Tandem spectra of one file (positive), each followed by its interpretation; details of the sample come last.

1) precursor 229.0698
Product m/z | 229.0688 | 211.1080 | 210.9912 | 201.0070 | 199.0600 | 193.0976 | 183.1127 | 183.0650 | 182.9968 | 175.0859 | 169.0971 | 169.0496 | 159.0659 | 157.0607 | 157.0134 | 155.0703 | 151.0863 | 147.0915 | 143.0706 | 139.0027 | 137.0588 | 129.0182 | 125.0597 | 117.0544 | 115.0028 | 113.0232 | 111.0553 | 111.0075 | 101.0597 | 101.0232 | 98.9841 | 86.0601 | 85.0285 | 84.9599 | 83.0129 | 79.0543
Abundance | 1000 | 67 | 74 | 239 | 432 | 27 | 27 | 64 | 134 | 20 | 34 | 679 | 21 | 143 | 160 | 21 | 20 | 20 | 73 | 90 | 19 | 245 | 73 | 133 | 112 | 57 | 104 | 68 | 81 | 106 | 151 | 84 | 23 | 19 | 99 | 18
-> Mass differences fit CH2O to 199.0600, C2H4O2 to 169.0496, C6H10O4 to 83.0129. Fragments with one fitting formula: 157.0607 C6H9N2O3+, 143.0706 C7H11O3+, 117.0544 C5H9O3+, 115.0028 C4H3O4+, 113.0232 C5H5O3+, 111.0553 C5H7N2O+, 111.0075 C5H3O3+, 101.0597 C5H9O2+, 101.0232 C4H5O3+, 86.0601 C4H8NO+, 83.0129 C4H3O2+. Observed at 1.7 min.

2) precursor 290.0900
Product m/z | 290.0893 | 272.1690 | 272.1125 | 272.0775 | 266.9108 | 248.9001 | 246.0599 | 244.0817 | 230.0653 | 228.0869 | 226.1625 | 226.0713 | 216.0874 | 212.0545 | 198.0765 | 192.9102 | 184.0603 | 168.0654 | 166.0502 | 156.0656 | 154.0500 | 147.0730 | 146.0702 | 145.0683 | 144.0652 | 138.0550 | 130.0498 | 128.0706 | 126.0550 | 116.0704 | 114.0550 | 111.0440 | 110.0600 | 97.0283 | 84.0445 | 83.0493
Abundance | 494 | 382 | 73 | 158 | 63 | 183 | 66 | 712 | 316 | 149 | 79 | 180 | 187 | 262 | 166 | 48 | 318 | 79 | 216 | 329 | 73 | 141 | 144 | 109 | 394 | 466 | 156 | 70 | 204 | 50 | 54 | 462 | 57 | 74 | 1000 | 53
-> Best ion formula, uncertain: C11H16NO8+. Confidence 0.80. Observed at 1.7 min.
Peak assignments: 290.0893 C11H16NO8+ precursor; 272.0775 C11H14NO7+ loss of H2O; 246.0599 C9H12NO7+ loss of C2H4O; 244.0817 C10H14NO6+ loss of CH2O2; 230.0653 C9H12NO6+ loss of C2H4O2; 228.0869 C10H14NO5+ loss of CH2O3; 226.0713 C10H12NO5+ loss of CH2O2 + H2O; 216.0874 C9H14NO5+ loss of C2H2O3; 212.0545 C9H10NO5+ loss of C2H6O3; 198.0765 C9H12NO4+ loss of C2H4O4; 184.0603 C8H10NO4+; 168.0654 C8H10NO3+; 166.0502 C8H8NO3+; 156.0656 C7H10NO3+; 154.0500 C7H8NO3+; 144.0652 C6H10NO3+; 138.0550 C7H8NO2+; 130.0498 C5H8NO3+; 128.0706 C6H10NO2+; 126.0550 C6H8NO2+; 116.0704 C5H10NO2+; 114.0550 C5H8NO2+; 111.0440 C6H7O2+; 110.0600 C6H8NO+; 97.0283 C5H5O2+; 84.0445 C4H6NO+; 83.0493 C5H7O+

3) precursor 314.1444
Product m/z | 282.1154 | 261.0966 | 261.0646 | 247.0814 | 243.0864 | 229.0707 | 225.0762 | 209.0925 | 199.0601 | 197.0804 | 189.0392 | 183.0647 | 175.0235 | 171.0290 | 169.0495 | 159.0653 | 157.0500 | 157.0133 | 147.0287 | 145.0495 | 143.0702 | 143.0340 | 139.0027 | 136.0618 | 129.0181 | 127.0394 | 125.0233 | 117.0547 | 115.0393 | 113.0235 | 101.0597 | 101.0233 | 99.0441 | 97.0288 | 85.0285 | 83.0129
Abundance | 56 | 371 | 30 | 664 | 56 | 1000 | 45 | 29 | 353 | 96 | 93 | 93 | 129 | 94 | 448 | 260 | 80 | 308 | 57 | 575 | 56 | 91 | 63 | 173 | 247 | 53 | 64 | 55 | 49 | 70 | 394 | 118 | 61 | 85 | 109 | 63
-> C11H24NO9+; most likely C11H20O9 as [M+NH4]+. No structure assigned. Confidence 0.79. Observed at 1.7 min.
Peak assignments: 261.0966 C11H17O7+ loss of 2 H2O + NH3; 247.0814 C10H15O7+ loss of CH9NO2; 243.0864 C11H15O6+ loss of H9NO3; 229.0707 C10H13O6+ loss of CH11NO3; 225.0762 C11H13O5+ loss of H11NO4; 199.0601 C9H11O5+; 197.0804 C10H13O4+; 183.0647 C9H11O4+; 171.0290 C7H7O5+; 169.0495 C8H9O4+; 159.0653 C7H11O4+; 157.0500 C7H9O4+; 157.0133 C6H5O5+; 147.0287 C5H7O5+; 145.0495 C6H9O4+; 143.0702 C7H11O3+; 143.0340 C6H7O4+; 129.0181 C5H5O4+; 127.0394 C6H7O3+; 125.0233 C6H5O3+; 117.0547 C5H9O3+; 115.0393 C5H7O3+; 113.0235 C5H5O3+; 101.0597 C5H9O2+; 101.0233 C4H5O3+; 99.0441 C5H7O2+; 97.0288 C5H5O2+; 85.0285 C4H5O2+; 83.0129 C4H3O2+

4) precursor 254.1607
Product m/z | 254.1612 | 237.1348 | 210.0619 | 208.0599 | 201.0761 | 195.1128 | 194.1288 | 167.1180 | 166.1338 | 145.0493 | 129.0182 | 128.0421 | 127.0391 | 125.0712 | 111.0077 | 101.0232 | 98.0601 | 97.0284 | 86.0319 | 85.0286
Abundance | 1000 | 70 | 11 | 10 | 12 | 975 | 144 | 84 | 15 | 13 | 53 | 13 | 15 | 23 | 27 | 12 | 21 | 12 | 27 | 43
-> Tentatively Verpacamide A, NC(N)=NCCCC1NC(=O)C2CCCN2C1=O or a related isomer (C11H19N5O2, [M+H]+). Class: Carboxylic acids and derivatives. Confidence 0.59. Observed at 1.7 min.
Possible structures for C11H19N5O2 [M+H]+ (probability): 59% Verpacamide A, NC(N)=NCCCC1NC(=O)C2CCCN2C1=O; 41% something else
Peak assignments: 254.1612 C11H20N5O2+ precursor; 237.1348 C11H17N4O2+ loss of NH3; 195.1128 C10H15N2O2+ loss of CH5N3; 194.1288 C10H16N3O+ loss of CH4N2O; 167.1180 C9H15N2O+ loss of C2H5N3O; 85.0286 C4H5O2+

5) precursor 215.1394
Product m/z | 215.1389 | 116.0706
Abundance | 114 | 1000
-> C10H19N2O3+; most likely C10H18N2O3 as [M+H]+. No structure assigned. Class: Carboxylic acids and derivatives. A better scan would help confirm this. Confidence 0.90. Observed at 1.7 min.
Peak assignments: 215.1389 C10H19N2O3+ precursor; 116.0706 C5H10NO2+ loss of C5H9NO

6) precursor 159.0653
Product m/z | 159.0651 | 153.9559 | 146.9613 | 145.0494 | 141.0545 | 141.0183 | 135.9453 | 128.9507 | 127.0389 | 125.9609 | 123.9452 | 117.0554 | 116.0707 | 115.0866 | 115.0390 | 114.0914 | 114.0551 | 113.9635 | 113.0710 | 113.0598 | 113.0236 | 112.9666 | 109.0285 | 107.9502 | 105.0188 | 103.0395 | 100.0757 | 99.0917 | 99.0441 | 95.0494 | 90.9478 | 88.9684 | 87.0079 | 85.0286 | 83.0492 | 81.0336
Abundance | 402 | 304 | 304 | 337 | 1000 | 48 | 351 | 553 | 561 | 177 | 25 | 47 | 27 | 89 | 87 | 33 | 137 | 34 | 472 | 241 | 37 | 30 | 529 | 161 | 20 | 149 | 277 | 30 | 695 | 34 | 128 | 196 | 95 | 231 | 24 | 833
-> Mass differences fit H2O to 141.0545, CH4O to 127.0389, CH2O2 to 113.0598, C2H4O2 to 99.0441. Fragments with one fitting formula: 115.0390 C5H7O3+, 114.0551 C5H8NO2+, 113.0710 C5H9N2O+, 113.0598 C6H9O2+, 103.0395 C4H7O3+, 87.0079 C3H3O3+, 85.0286 C4H5O2+, 81.0336 C5H5O+. Observed at 1.7 min.

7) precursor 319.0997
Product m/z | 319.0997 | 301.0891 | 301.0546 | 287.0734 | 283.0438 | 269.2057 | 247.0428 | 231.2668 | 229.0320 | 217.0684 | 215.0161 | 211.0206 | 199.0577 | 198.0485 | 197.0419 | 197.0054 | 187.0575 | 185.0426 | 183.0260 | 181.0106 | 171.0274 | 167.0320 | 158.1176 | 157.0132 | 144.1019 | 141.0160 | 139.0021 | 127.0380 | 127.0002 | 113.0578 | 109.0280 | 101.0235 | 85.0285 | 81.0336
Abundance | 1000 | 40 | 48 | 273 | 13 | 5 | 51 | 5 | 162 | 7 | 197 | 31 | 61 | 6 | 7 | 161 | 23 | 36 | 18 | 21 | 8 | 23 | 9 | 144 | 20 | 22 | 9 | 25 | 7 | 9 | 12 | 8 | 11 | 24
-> C11H20NaO9+; most likely C11H20O9 as [M+Na]+. No structure assigned. Confidence 0.82. Observed at 1.8 min.
Peak assignments: 319.0997 C11H20NaO9+ precursor; 301.0891 C11H18NaO8+ loss of H2O; 287.0734 C10H16NaO8+ loss of CH4O; 247.0428 C7H12NaO8+ loss of C4H8O; 229.0320 C7H10NaO7+ loss of C4H10O2; 215.0161 C6H8NaO7+; 199.0577 C7H12NaO5+; 187.0575 C6H12NaO5+; 185.0426 C6H10NaO5+; 183.0260 C6H8NaO5+; 167.0320 C6H8NaO4+; 157.0132 C6H5O5+; 141.0160 C4H6NaO4+; 127.0380 C6H7O3+; 109.0280 C6H5O2+; 85.0285 C4H5O2+; 81.0336 C5H5O+

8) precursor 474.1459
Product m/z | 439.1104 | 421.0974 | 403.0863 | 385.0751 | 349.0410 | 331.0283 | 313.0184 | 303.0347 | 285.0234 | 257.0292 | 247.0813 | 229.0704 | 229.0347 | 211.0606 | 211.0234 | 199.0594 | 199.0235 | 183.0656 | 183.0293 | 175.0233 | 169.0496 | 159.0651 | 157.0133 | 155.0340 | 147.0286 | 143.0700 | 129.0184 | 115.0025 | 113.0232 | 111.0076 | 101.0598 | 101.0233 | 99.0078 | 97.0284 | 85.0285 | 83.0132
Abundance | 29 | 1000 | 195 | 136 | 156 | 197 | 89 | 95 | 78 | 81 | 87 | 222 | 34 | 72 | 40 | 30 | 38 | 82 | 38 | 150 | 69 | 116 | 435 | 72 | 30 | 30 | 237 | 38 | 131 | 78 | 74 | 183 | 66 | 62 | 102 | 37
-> C16H28NO15+; most likely C16H24O15 as [M+NH4]+. No structure assigned. Confidence 0.86. Observed at 1.8 min.
Peak assignments: 421.0974 C16H21O13+ loss of 2 H2O + NH3; 403.0863 C16H19O12+ loss of H9NO3; 385.0751 C16H17O11+ loss of H11NO4; 257.0292 C10H9O8+; 247.0813 C10H15O7+; 229.0704 C10H13O6+; 211.0606 C10H11O5+; 183.0656 C9H11O4+; 175.0233 C6H7O6+; 169.0496 C8H9O4+; 159.0651 C7H11O4+; 157.0133 C6H5O5+; 155.0340 C7H7O4+; 129.0184 C5H5O4+; 113.0232 C5H5O3+; 111.0076 C5H3O3+; 101.0598 C5H9O2+; 101.0233 C4H5O3+; 99.0078 C4H3O3+; 97.0284 C5H5O2+; 85.0285 C4H5O2+

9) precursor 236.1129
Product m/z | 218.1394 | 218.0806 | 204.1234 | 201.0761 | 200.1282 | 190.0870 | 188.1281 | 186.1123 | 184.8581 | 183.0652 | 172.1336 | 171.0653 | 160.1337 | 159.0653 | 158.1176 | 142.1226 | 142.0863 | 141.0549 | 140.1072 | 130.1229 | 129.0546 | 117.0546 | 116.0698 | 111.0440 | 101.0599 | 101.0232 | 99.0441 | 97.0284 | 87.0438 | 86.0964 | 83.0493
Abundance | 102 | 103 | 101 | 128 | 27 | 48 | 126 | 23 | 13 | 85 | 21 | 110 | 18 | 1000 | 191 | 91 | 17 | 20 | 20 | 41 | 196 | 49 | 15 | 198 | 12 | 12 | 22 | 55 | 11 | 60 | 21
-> C9H18NO6+; most likely C9H14O6 as [M+NH4]+. No structure assigned. Confidence 0.87. Observed at 1.8 min.
Possible structures for C9H14O6 [M+NH4]+ (probability): 35% triacetin, CC(=O)OCC(COC(C)=O)OC(C)=O; 4% 1,1-diacetyloxypropan-2-yl acetate, CC(=O)OC(C)C(OC(C)=O)OC(C)=O; 4% [(2R,3S)-2-acetyloxy-1-hydroxy-5-oxopentan-3-yl] acetate, CC(=O)OC(CO)C(CC=O)OC(C)=O; 57% something else
Peak assignments: 201.0761 C9H13O5+ loss of H2O + NH3; 183.0652 C9H11O4+ loss of 2 H2O + NH3; 171.0653 C8H11O4+ loss of CH7NO2; 159.0653 C7H11O4+ loss of C2H7NO2; 158.1176 C8H16NO2+ loss of CH2O4; 129.0546 C6H9O3+; 117.0546 C5H9O3+; 111.0440 C6H7O2+; 97.0284 C5H5O2+

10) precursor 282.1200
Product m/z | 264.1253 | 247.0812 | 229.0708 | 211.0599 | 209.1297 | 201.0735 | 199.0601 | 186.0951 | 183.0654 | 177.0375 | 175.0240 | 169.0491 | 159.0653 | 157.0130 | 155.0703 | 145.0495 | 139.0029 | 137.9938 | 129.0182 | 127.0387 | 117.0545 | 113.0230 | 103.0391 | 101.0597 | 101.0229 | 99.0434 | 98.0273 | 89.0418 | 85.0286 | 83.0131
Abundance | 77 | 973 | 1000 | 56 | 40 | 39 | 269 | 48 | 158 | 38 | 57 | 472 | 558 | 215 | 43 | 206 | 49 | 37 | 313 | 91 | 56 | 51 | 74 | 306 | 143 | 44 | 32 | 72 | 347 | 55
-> Fragments with one fitting formula: 117.0545 C5H9O3+, 103.0391 C4H7O3+, 101.0597 C5H9O2+, 101.0229 C4H5O3+, 85.0286 C4H5O2+, 83.0131 C4H3O2+. Observed at 1.8 min.

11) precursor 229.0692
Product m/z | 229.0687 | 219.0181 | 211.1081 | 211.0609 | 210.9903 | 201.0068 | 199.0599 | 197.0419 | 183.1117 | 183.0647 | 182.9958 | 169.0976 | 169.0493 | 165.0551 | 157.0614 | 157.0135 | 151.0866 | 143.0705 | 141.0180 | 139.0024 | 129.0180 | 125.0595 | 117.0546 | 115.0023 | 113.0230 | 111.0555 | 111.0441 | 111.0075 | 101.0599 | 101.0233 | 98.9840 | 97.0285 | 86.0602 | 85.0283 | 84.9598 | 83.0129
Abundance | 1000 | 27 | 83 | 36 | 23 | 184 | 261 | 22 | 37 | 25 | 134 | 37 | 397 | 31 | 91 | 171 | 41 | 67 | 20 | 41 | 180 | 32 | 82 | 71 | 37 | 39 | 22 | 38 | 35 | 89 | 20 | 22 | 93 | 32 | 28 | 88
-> Fragments with one fitting formula: 157.0135 C6H5O5+, 143.0705 C7H11O3+, 117.0546 C5H9O3+, 115.0023 C4H3O4+, 113.0230 C5H5O3+, 111.0555 C5H7N2O+, 111.0075 C5H3O3+, 101.0599 C5H9O2+, 101.0233 C4H5O3+, 97.0285 C5H5O2+, 86.0602 C4H8NO+, 85.0283 C4H5O2+, 83.0129 C4H3O2+. Observed at 1.8 min.

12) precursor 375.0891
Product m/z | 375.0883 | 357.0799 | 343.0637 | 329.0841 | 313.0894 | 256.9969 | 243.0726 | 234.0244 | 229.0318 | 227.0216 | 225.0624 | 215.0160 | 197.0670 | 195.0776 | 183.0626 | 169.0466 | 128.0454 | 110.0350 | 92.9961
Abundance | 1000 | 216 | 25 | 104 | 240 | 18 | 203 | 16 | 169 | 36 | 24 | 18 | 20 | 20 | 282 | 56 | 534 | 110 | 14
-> Best ion formula, uncertain: C13H20NaO11+. This ion alone may not settle the call. Confidence 0.56. Observed at 1.8 min.
Peak assignments: 375.0883 C13H20NaO11+ precursor; 357.0799 C13H18NaO10+ loss of H2O; 343.0637 C12H16NaO10+ loss of CH4O; 329.0841 C12H18NaO9+ loss of CH2O2; 313.0894 C12H18NaO8+ loss of CH2O3; 229.0318 C7H10NaO7+; 183.0626 C7H12NaO4+; 169.0466 C6H10NaO4+

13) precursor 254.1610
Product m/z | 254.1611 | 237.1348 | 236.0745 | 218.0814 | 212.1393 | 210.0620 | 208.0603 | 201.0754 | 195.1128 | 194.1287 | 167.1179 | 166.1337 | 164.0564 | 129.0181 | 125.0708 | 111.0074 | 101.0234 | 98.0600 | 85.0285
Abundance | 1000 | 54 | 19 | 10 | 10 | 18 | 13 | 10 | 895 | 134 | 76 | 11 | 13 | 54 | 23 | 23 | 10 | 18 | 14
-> Tentatively Verpacamide A, NC(N)=NCCCC1NC(=O)C2CCCN2C1=O or a related isomer (C11H19N5O2, [M+H]+). Class: Carboxylic acids and derivatives. Confidence 0.60. Observed at 1.8 min.
Possible structures for C11H19N5O2 [M+H]+ (probability): 60% Verpacamide A, NC(N)=NCCCC1NC(=O)C2CCCN2C1=O; 40% something else
Peak assignments: 254.1611 C11H20N5O2+ precursor; 237.1348 C11H17N4O2+ loss of NH3; 195.1128 C10H15N2O2+ loss of CH5N3; 194.1287 C10H16N3O+ loss of CH4N2O; 167.1179 C9H15N2O+ loss of C2H5N3O

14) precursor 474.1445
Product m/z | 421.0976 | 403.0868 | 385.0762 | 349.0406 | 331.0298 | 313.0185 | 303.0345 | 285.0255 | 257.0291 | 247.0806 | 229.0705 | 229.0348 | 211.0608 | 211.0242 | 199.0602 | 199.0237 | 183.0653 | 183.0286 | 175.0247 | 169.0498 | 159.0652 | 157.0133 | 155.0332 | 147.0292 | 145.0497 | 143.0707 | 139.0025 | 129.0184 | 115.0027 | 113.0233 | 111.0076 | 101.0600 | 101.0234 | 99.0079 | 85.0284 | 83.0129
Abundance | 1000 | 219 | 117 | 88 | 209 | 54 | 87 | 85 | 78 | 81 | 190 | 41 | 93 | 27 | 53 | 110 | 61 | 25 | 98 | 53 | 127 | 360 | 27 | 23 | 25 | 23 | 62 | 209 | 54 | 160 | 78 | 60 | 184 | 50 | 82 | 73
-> C16H28NO15+; most likely C16H24O15 as [M+NH4]+. No structure assigned. Confidence 0.86. Observed at 1.9 min.
Peak assignments: 421.0976 C16H21O13+ loss of 2 H2O + NH3; 403.0868 C16H19O12+ loss of H9NO3; 385.0762 C16H17O11+ loss of H11NO4; 257.0291 C10H9O8+; 247.0806 C10H15O7+; 229.0705 C10H13O6+; 229.0348 C9H9O7+; 211.0608 C10H11O5+; 199.0602 C9H11O5+; 199.0237 C8H7O6+; 183.0653 C9H11O4+; 175.0247 C6H7O6+; 169.0498 C8H9O4+; 159.0652 C7H11O4+; 157.0133 C6H5O5+; 129.0184 C5H5O4+; 115.0027 C4H3O4+; 113.0233 C5H5O3+; 111.0076 C5H3O3+; 101.0600 C5H9O2+; 101.0234 C4H5O3+; 99.0079 C4H3O3+; 85.0284 C4H5O2+; 83.0129 C4H3O2+

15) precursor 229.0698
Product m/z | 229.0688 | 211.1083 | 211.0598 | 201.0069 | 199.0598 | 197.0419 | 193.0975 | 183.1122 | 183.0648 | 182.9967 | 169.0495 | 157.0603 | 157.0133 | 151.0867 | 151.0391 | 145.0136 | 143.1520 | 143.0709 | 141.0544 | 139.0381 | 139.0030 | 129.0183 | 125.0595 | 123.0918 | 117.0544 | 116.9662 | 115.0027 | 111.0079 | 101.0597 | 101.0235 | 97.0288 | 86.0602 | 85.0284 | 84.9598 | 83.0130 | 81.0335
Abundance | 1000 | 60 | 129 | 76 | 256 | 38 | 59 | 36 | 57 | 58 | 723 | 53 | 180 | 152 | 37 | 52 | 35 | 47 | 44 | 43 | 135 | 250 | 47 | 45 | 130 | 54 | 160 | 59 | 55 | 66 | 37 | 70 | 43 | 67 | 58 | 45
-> Mass differences fit H2O to 211.0598, CH2O to 199.0598, C2H4O2 to 169.0495. Ranked ion formulas (unconfirmed): C10H13O6+ (72% of fragment height). The first would be C10H12O6 as [M+H]+. If C10H13O6+: peaks explained: 211.0598 C10H11O5+, 199.0598 C9H11O5+, 183.0648 C9H11O4+, 169.0495 C8H9O4+, 157.0133 C6H5O5+, 151.0391 C8H7O3+, 145.0136 C5H5O5+, 143.0709 C7H11O3+, 141.0544 C7H9O3+, 139.0381 C7H7O3+, 129.0183 C5H5O4+, 125.0595 C7H9O2+, 117.0544 C5H9O3+, 115.0027 C4H3O4+, 111.0079 C5H3O3+, 101.0597 C5H9O2+, 101.0235 C4H5O3+, 97.0288 C5H5O2+, 85.0284 C4H5O2+, 83.0130 C4H3O2+, 81.0335 C5H5O+. Observed at 1.9 min.

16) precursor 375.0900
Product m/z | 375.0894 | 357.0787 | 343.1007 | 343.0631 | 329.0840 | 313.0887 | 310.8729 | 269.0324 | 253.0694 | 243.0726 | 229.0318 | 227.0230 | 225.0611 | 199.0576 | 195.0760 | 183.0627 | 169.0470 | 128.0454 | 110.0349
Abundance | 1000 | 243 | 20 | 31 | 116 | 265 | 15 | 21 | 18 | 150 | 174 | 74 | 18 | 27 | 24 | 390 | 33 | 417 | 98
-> Best ion formula, uncertain: C13H20NaO11+. This ion alone may not settle the call. Confidence 0.73. Observed at 1.9 min.
Peak assignments: 375.0894 C13H20NaO11+ precursor; 357.0787 C13H18NaO10+ loss of H2O; 343.0631 C12H16NaO10+ loss of CH4O; 329.0840 C12H18NaO9+ loss of CH2O2; 313.0887 C12H18NaO8+ loss of CH2O3; 229.0318 C7H10NaO7+; 225.0611 C7H13O8+; 199.0576 C7H12NaO5+; 183.0627 C7H12NaO4+; 169.0470 C6H10NaO4+

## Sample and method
Source: Serratia plymuthica
Acquired on: Q-Exactive
Preparation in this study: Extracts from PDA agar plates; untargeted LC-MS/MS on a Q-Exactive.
Treatment: monoculture
Medium: PDA agar
Title: Fusarium - Serratia Interaction
Tags: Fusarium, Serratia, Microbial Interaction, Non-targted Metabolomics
